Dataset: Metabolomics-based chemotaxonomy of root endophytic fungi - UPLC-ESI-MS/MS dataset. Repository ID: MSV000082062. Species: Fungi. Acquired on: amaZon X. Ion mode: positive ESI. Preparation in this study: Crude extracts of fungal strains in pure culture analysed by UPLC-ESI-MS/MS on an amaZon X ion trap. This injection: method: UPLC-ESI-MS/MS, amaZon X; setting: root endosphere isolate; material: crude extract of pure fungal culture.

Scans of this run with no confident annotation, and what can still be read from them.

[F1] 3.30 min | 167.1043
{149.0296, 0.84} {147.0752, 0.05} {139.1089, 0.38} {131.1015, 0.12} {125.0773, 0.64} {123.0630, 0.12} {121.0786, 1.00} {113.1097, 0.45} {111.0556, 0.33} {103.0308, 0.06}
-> Tentative composition C6H11N6+. Much of the strong signal is not assigned to this ion.

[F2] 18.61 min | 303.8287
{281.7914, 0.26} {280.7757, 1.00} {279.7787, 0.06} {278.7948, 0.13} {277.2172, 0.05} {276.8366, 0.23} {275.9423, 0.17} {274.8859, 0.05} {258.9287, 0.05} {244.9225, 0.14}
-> Reads as inorganic or metal-containing ion. (p = 0.65)

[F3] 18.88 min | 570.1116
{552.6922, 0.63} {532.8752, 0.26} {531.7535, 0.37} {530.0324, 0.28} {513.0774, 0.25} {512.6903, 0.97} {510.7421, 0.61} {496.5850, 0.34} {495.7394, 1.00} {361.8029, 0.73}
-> Reads as inorganic or metal-containing ion. (p = 0.65)
